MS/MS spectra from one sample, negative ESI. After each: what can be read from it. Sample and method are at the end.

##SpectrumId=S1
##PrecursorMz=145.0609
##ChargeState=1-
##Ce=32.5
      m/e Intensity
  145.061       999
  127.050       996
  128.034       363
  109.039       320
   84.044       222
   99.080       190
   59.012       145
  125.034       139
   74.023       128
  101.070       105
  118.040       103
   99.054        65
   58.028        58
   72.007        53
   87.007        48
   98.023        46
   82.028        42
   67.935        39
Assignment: Neutral losses: NH3 to 128.034, H2O to 127.050, 2 H2O to 109.039, CO2 to 101.070. Eluted at 0.3 min.

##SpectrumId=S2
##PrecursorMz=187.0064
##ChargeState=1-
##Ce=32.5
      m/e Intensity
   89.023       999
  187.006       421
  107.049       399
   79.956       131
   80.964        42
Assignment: Neutral losses: SO3 to 107.049. C7H7O4S-; most likely C7H8O4S as [M-H]-. No structure assigned. Some main peaks are unassigned, so the spectrum may be mixed. Eluted at 0.3 min.

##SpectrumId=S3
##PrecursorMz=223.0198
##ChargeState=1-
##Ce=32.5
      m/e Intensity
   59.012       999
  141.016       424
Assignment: Likely salt cluster ion: C6H9O6Na2-. Eluted at 0.3 min.

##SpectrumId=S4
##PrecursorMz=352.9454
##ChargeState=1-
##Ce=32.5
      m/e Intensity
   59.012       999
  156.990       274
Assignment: Likely salt cluster ion: C6H12O10PK2-. Eluted at 0.3 min.

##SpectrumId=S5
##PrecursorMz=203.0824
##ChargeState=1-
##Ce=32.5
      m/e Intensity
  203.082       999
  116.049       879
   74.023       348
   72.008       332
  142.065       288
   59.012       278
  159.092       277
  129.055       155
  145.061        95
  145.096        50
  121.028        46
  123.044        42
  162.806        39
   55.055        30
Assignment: Neutral losses: CO2 to 159.092. Best ion formula, uncertain: C11H11N2O2-. The call may need more than this one scan. Eluted at 0.3 min.

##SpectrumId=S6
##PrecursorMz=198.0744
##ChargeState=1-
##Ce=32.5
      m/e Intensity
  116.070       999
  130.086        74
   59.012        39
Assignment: Best ion formula, uncertain: C7H13NNaO4-. Another ion of the same compound would help confirm this. Eluted at 0.3 min.

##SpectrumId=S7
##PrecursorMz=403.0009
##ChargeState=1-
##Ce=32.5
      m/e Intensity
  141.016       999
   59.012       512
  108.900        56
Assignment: Likely salt cluster ion: C8H15O12PNa3-. Eluted at 0.3 min.

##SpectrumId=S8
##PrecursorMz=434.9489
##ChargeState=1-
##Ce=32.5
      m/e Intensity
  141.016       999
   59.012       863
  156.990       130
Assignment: Likely salt cluster ion: C8H15O12PNaK2-. Eluted at 0.3 min.

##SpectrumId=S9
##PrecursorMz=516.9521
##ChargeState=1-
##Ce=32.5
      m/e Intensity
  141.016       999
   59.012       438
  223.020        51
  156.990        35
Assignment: Likely salt cluster ion: C10H18O14PNa2K2-. Eluted at 0.3 min.

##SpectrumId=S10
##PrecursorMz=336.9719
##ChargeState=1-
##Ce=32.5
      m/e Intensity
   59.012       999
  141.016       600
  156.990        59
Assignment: Likely salt cluster ion: C8H12O8NaK2-. Eluted at 0.3 min.

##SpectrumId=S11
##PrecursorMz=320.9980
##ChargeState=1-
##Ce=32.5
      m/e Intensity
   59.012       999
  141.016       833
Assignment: Likely salt cluster ion: C8H12O8Na2K-. Eluted at 0.3 min.

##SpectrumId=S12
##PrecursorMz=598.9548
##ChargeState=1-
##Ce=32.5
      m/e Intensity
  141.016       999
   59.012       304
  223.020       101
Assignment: Likely salt cluster ion: C12H21O16PNa3K2-. Eluted at 0.3 min.

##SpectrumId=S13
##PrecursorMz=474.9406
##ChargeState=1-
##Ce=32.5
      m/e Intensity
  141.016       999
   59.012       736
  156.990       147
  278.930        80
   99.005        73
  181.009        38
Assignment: Likely salt cluster ion: C8H16O13PNa2K2-. Eluted at 0.3 min.

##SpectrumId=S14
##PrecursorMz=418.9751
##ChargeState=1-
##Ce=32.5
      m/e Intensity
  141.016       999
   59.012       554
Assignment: Likely salt cluster ion: C10H15O10Na2K2-. Eluted at 0.3 min.

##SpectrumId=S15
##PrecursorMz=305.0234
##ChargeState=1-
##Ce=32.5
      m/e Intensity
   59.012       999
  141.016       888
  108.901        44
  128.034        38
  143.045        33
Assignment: Likely salt cluster ion: C8H12O8Na3-. Eluted at 0.3 min.

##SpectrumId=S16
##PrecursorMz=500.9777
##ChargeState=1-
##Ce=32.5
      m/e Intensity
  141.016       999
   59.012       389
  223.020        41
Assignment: Likely salt cluster ion: C12H18O12Na3K2-. Eluted at 0.3 min.

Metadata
Source: Homo sapiens
Instrument: Thermo Q Exactive Orbitrap
Study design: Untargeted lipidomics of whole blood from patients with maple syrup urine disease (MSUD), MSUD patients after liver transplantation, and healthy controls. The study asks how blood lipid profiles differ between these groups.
Extract: methanol
Method: reversed-phase C18, negative mode
Clinical group: maple syrup urine disease
Material: whole blood
Run details: chromatography: Reversed phase; Phenomenex Kinetex C18 (30 x 2.1mm,1.7um)
Dataset: Untargeted lipidomics characterization of blood samples from patients with maple syrup urine disease (MSUD) in comparison to healthy controls
Accession: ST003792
